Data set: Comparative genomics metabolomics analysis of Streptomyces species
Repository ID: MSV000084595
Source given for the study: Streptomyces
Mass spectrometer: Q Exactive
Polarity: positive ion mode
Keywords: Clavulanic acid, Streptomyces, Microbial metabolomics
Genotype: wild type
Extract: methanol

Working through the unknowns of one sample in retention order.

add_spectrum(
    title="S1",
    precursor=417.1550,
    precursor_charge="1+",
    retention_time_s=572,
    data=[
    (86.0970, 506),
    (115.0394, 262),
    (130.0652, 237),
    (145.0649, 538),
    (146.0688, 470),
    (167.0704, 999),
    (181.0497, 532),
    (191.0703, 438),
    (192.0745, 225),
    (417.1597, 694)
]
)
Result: By mass alone: 130.0652 C9H8N+, 115.0394 C5H7O3+, 86.0970 C5H12N+. Possible markers: 130.0652 (indole methylene), 86.0970 (leucine or isoleucine immonium).

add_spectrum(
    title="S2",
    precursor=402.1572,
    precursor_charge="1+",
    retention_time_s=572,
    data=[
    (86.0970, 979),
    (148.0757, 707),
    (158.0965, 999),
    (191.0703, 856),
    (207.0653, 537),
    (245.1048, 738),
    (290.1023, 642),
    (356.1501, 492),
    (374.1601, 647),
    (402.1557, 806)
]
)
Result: By mass alone: 158.0965 C11H12N+, 86.0970 C5H12N+.

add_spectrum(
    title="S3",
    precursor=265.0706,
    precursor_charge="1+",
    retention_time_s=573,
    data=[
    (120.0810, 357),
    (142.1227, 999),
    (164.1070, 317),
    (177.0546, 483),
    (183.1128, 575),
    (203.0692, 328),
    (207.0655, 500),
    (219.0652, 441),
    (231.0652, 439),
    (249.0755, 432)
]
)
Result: Losses from the precursor: CH2O2 to 219.0652.

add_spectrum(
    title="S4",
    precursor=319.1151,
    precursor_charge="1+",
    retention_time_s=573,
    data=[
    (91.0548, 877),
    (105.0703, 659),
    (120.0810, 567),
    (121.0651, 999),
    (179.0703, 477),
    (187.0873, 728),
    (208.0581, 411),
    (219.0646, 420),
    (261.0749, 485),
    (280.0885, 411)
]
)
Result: By mass alone: 121.0651 C8H9O+, 120.0810 C8H10N+, 105.0703 C8H9+, 91.0548 C7H7+. Possible markers: 120.0810 (phenylalanine immonium), 91.0548 (benzyl or tropylium).

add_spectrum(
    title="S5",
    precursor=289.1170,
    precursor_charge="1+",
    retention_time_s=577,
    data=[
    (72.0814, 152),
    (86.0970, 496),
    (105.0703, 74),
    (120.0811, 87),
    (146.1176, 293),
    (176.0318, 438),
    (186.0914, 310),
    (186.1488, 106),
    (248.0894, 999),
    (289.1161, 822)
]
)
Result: By mass alone: 146.1176 C7H16NO2+, 120.0811 C8H10N+, 105.0703 C8H9+, 86.0970 C5H12N+, 72.0814 C4H10N+. Possible markers: 86.0970 (leucine or isoleucine immonium).

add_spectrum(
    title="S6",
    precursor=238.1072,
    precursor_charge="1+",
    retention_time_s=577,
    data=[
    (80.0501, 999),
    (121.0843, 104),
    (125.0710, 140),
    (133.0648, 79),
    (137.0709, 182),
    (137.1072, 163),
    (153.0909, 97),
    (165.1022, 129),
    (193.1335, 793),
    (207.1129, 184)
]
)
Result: Tentative composition C12H16NO4+. Much of the strong signal is not assigned to this ion.

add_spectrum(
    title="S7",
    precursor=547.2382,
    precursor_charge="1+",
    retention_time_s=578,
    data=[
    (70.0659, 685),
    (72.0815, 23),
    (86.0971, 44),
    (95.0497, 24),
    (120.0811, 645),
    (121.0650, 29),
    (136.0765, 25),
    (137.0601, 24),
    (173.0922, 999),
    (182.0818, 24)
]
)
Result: By mass alone: 173.0922 C7H13N2O3+, 120.0811 C8H10N+, 70.0659 C4H8N+. Possible markers: 120.0811 (phenylalanine immonium), 70.0659 (proline immonium).

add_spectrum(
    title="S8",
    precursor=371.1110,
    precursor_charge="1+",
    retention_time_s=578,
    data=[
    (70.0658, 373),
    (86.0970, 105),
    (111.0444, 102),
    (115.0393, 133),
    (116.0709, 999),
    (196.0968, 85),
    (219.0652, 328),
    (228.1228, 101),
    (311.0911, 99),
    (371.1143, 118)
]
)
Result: By mass alone: 116.0709 C5H10NO2+, 115.0393 C5H7O3+, 111.0444 C6H7O2+, 86.0970 C5H12N+, 70.0658 C4H8N+. Possible markers: 70.0658 (proline immonium).

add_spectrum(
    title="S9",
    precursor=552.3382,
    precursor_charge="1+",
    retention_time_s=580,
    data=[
    (89.0603, 739, "C4H9O2+"),
    (90.0636, 136),
    (93.0704, 264, "C7H9+"),
    (121.0651, 999, "C8H9O+"),
    (122.0684, 386),
    (133.0861, 433, "C6H13O3+"),
    (134.0894, 133),
    (165.0911, 291, "C10H13O2+"),
    (166.0949, 184),
    (177.1123, 127, "C8H17O4+")
]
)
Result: Tentatively OCCOCCOCCOCCOCCOCCOCCOCCOCCOCCOc1ccccc1 or a related isomer (C26H46O11, [M+NH4]+). Likely class: Phenol ethers. Confidence 0.52.
Chance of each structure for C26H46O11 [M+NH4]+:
- OCCOCCOCCOCCOCCOCCOCCOCCOCCOCCOc1ccccc1: 42%
- not listed: 58%

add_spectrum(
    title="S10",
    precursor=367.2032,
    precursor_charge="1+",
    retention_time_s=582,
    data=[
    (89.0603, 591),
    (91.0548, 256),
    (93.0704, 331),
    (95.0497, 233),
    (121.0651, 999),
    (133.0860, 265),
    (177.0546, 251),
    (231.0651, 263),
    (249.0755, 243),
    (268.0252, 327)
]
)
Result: By mass alone: 133.0860 C6H13O3+, 121.0651 C8H9O+, 95.0497 C6H7O+, 93.0704 C7H9+, 91.0548 C7H7+, 89.0603 C4H9O2+. Possible markers: 133.0860 (polyethylene glycol unit), 91.0548 (benzyl or tropylium), 89.0603 (polyethylene glycol unit).

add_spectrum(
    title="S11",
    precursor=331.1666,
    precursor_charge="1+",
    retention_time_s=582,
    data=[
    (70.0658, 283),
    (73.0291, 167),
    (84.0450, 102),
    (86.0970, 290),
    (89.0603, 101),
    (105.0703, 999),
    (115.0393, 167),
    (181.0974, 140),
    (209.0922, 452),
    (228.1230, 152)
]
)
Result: By mass alone: 115.0393 C5H7O3+, 105.0703 C8H9+, 89.0603 C4H9O2+, 86.0970 C5H12N+, 84.0450 C4H6NO+, 73.0291 C3H5O2+, 70.0658 C4H8N+. Possible markers: 86.0970 (leucine or isoleucine immonium), 70.0658 (proline immonium).

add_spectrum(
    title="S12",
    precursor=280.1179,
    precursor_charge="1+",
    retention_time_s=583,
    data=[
    (115.0394, 324, "C5H7O3+"),
    (120.0811, 504, "C8H10N+"),
    (121.0287, 999, "C7H5O2+"),
    (136.0758, 480, "C8H10NO+"),
    (169.0109, 973),
    (179.1181, 401),
    (183.0267, 417),
    (194.1177, 233, "C11H16NO2+"),
    (222.1130, 330, "C12H16NO3+"),
    (236.1288, 298, "C13H18NO3+")
]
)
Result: Likely formula C14H17NO5 ([M+H]+, ion C14H18NO5+). Confidence 0.74.

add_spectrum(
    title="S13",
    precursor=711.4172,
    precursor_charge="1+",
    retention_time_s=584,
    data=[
    (87.0446, 205, "C4H7O2+"),
    (89.0603, 722, "C4H9O2+"),
    (91.0549, 145, "C7H7+"),
    (93.0704, 247, "C7H9+"),
    (95.0497, 128, "C6H7O+"),
    (121.0651, 999, "C8H9O+"),
    (133.0861, 407, "C6H13O3+"),
    (165.0911, 339, "C10H13O2+"),
    (177.1124, 109, "C8H17O4+"),
    (301.0580, 317)
]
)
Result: Tentatively OCCOCCOCCOCCOCCOCCOCCOCCOCCOCCOCCOCCOCCOCCOc1ccccc1 (C34H62O15, [M+H]+). Likely class: Phenol ethers. Confidence 0.62.
Chance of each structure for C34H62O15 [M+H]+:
- OCCOCCOCCOCCOCCOCCOCCOCCOCCOCCOCCOCCOCCOCCOc1ccccc1: 62%
- not listed: 38%

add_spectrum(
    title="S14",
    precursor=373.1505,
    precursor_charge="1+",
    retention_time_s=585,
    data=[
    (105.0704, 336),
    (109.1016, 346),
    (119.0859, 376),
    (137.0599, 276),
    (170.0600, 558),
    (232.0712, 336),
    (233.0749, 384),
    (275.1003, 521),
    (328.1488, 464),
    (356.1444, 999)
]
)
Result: By mass alone: 119.0859 C9H11+, 109.1016 C8H13+, 105.0704 C8H9+.

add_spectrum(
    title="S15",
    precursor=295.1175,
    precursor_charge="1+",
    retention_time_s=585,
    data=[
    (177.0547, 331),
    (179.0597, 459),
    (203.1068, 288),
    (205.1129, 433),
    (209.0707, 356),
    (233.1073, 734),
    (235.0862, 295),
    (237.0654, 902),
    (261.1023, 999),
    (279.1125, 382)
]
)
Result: Probably not a sample metabolite as such: calcium adduct ion, CaC10H22N3O3Na+. Confidence 0.52.

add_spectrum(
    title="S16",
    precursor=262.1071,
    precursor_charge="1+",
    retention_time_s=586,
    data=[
    (105.0703, 160, "C8H9+"),
    (115.0393, 483, "C5H7O3+"),
    (120.0810, 731, "C8H10N+"),
    (121.0650, 321, "C8H9O+"),
    (124.0395, 241, "C6H6NO2+"),
    (202.0862, 849, "C12H12NO2+"),
    (216.1022, 365, "C13H14NO2+"),
    (219.0654, 164, "C12H11O4+"),
    (220.0687, 999),
    (262.1076, 345, "C14H16NO4+ (precursor)")
]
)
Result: The ion is C14H16NO4+. Confidence 1.00.

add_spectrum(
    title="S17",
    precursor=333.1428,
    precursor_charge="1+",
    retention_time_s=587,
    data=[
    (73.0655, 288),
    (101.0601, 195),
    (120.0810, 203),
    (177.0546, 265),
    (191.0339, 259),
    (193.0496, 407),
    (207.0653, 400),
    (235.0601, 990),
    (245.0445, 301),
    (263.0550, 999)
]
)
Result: By mass alone: 120.0810 C8H10N+, 101.0601 C5H9O2+, 73.0655 C4H9O+. Possible markers: 120.0810 (phenylalanine immonium).

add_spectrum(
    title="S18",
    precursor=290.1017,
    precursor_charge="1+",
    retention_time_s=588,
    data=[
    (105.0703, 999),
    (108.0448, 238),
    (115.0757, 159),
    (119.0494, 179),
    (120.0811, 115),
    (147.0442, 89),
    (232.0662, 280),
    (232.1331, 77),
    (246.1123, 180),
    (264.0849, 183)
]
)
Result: Tentative formulas, best first: C15H16NO5+ (68% of fragment height). Top candidate: [M+H]+ of C15H15NO5. Assuming C15H16NO5+: main product ions: 246.1123 C14H16NO3+, 147.0442 C9H7O2+, 120.0811 C8H10N+, 119.0494 C8H7O+, 115.0757 C6H11O2+, 108.0448 C6H6NO+, 105.0703 C8H9+. Losses from the precursor: CO2 to 246.1123.

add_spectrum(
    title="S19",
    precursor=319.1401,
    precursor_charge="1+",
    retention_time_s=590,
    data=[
    (105.0703, 117, "C8H9+"),
    (121.0651, 229, "C8H9O+"),
    (178.0613, 386, "C8H8N3O2+"),
    (192.0770, 264, "C9H10N3O2+"),
    (205.0722, 201, "C9H9N4O2+"),
    (206.0564, 226, "C9H8N3O3+"),
    (220.0721, 143, "C10H10N3O3+"),
    (255.1240, 128, "C14H15N4O+"),
    (273.1346, 999, "C14H17N4O2+"),
    (319.1436, 113, "C15H19N4O4+ (precursor)")
]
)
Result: Likely formula C15H18N4O4 ([M+H]+, ion C15H19N4O4+). Confidence 0.83.

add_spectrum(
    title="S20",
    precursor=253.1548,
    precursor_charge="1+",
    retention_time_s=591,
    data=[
    (80.0501, 320, "C5H6N+"),
    (94.0657, 202, "C6H8N+"),
    (95.0497, 999, "C6H7O+"),
    (136.1122, 372, "C9H14N+"),
    (152.0706, 208, "C8H10NO2+"),
    (160.0758, 521, "C10H10NO+"),
    (194.1179, 223, "C11H16NO2+"),
    (208.1336, 245, "C12H18NO2+"),
    (236.1072, 268),
    (236.1289, 189, "C13H18NO3+")
]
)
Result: Tentative composition C13H21N2O3+. This spectrum alone may not be enough to confirm it. Confidence 0.64.

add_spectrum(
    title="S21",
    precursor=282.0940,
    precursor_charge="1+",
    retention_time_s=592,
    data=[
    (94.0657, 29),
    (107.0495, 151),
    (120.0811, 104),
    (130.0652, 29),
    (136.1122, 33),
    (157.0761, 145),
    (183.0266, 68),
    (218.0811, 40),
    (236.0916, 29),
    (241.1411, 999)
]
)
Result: By mass alone: 120.0811 C8H10N+, 107.0495 C7H7O+.

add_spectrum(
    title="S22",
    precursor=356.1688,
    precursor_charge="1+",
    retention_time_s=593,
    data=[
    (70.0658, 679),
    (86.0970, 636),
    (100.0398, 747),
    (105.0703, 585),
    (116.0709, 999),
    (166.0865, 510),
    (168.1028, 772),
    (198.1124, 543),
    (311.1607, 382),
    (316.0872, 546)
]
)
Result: By mass alone: 168.1028 C9H14NO2+, 116.0709 C5H10NO2+, 105.0703 C8H9+, 100.0398 C4H6NO2+, 86.0970 C5H12N+, 70.0658 C4H8N+. Possible markers: 86.0970 (leucine or isoleucine immonium), 70.0658 (proline immonium).

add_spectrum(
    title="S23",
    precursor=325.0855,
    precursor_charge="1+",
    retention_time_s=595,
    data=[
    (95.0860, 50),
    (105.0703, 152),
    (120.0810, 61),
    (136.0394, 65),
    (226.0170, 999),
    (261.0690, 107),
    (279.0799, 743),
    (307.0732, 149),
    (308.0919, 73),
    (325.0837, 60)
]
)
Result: Tentative formulas, best first: C14H17N2O5S+ (86% of fragment height); C8H18N2NaO10+ (80% of fragment height). Top candidate: [M+H]+ of C14H16N2O5S. Assuming C14H17N2O5S+: fragments: 279.0799 C13H15N2O3S+, 261.0690 C13H13N2O2S+, 226.0170 C9H8NO4S+, 136.0394 C7H6NO2+, 120.0810 C8H10N+, 105.0703 C8H9+, 95.0860 C7H11+. Losses from the precursor: CH2O2 to 279.0799, CH2O2 + H2O to 261.0690.

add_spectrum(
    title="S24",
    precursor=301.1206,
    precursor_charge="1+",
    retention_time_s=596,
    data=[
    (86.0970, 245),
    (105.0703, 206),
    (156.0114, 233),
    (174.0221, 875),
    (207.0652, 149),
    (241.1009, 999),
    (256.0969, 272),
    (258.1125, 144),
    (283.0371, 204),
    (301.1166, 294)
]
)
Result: Tentative formulas, best first: C13H21N2O4S+ (77% of fragment height). Top candidate: [M+H]+ of C13H20N2O4S. Assuming C13H21N2O4S+: main product ions: 241.1009 C11H17N2O2S+, 207.0652 C11H11O4+, 174.0221 C6H8NO3S+, 156.0114 C6H6NO2S+, 105.0703 C8H9+, 86.0970 C5H12N+. Losses from the precursor: C2H4O2 to 241.1009.

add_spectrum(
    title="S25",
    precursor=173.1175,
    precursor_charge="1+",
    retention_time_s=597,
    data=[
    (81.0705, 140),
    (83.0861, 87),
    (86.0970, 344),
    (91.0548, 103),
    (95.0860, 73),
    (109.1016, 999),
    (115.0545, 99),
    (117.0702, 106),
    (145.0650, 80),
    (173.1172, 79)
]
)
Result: Losses from the precursor: CH2O2 + H2O to 109.1016. By mass alone: 109.1016 C8H13+, 95.0860 C7H11+, 83.0861 C6H11+, 81.0705 C6H9+.

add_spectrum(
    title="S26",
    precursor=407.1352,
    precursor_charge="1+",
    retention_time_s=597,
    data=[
    (121.0651, 143, "C8H9O+"),
    (198.0663, 135, "C11H8N3O+"),
    (214.0611, 357, "C11H8N3O2+"),
    (232.0718, 515, "C11H10N3O3+"),
    (260.0666, 246, "C12H10N3O4+"),
    (315.1241, 173),
    (343.1191, 999, "C20H15N4O2+"),
    (361.1296, 191, "C20H17N4O3+"),
    (389.1242, 209, "C21H17N4O4+"),
    (407.1343, 240, "C21H19N4O5+ (precursor)")
]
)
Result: Likely formula C21H18N4O5 ([M+H]+, ion C21H19N4O5+). Confidence 0.85.

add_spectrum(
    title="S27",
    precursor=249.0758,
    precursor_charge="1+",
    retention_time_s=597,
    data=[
    (108.0447, 190),
    (121.0650, 105, "C8H9O+"),
    (135.0441, 286, "C8H7O2+"),
    (149.0598, 107, "C9H9O2+"),
    (177.0547, 729, "C10H9O3+"),
    (177.0908, 412, "C11H13O2+"),
    (191.0338, 790, "C10H7O4+"),
    (205.0496, 468, "C11H9O4+"),
    (205.0852, 160),
    (233.0807, 999)
]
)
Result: The ion is C13H13O5+. Confidence 0.98.

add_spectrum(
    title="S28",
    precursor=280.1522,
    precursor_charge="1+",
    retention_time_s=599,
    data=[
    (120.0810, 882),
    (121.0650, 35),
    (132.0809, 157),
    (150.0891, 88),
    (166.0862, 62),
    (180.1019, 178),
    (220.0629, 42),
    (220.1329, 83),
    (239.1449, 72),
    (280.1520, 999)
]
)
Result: Tentative formulas, best first: C13H23NNaO4+ (75% of fragment height).

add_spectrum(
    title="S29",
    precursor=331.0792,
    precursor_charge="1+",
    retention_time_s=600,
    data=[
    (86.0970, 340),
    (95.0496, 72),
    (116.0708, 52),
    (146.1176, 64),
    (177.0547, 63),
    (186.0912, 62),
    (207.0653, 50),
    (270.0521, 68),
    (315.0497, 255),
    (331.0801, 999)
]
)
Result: By mass alone: 146.1176 C7H16NO2+, 116.0708 C5H10NO2+, 95.0496 C6H7O+, 86.0970 C5H12N+. Possible markers: 86.0970 (leucine or isoleucine immonium).

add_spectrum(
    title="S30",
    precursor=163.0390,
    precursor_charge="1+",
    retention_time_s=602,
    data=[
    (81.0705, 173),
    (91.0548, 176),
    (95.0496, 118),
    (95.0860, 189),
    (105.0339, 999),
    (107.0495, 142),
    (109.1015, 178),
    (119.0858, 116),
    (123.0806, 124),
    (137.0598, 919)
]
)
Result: The ion is C9H7O3+. Much of the strong signal is not assigned to this ion.

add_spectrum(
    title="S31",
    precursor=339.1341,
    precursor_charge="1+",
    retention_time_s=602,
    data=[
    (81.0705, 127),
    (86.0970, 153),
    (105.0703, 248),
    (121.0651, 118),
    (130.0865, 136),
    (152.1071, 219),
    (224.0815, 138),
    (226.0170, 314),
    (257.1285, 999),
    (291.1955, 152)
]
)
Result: By mass alone: 152.1071 C9H14NO+, 130.0865 C6H12NO2+, 121.0651 C8H9O+, 105.0703 C8H9+, 86.0970 C5H12N+, 81.0705 C6H9+. Possible markers: 86.0970 (leucine or isoleucine immonium).

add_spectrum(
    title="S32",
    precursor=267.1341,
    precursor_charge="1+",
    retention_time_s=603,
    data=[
    (86.0970, 375, "C5H12N+"),
    (126.0551, 370, "C6H8NO2+"),
    (140.0342, 527, "C6H6NO3+"),
    (154.0499, 528, "C7H8NO3+"),
    (177.0546, 380, "C10H9O3+"),
    (207.1129, 999, "C11H15N2O2+"),
    (219.0652, 329),
    (221.0380, 315),
    (221.1285, 821, "C12H17N2O2+"),
    (249.0754, 313)
]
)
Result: Likely formula C13H18N2O4 ([M+H]+, ion C13H19N2O4+). Confidence 0.73.
Chance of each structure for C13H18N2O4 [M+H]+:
- COc1cc(OC)nc(C2CCCCC2C(=O)O)n1: 14%
- not listed: 86%

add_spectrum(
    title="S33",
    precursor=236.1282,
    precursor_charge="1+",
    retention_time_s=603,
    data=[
    (120.0810, 999, "C8H10N+"),
    (121.0844, 477),
    (122.0880, 333),
    (132.0809, 494, "C9H10N+"),
    (150.0914, 296, "C9H12NO+"),
    (160.0757, 165, "C10H10NO+"),
    (164.1070, 217, "C10H14NO+"),
    (168.0917, 300),
    (192.0655, 487, "C10H10NO3+"),
    (192.1017, 256, "C11H14NO2+")
]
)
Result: Likely formula C13H17NO3 ([M+H]+, ion C13H18NO3+). Confidence 0.82.

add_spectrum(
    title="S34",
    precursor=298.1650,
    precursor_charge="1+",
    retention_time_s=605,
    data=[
    (81.0341, 130, "C5H5O+"),
    (95.0496, 999, "C6H7O+"),
    (109.0288, 485, "C6H5O2+"),
    (137.0597, 559, "C8H9O2+"),
    (152.1070, 193, "C9H14NO+"),
    (153.1106, 234),
    (180.0807, 162, "C13H10N+"),
    (216.0655, 252),
    (222.0913, 205),
    (280.1338, 218)
]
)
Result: Likely formula C15H23NO5 ([M+H]+, ion C15H24NO5+). Confidence 0.79.
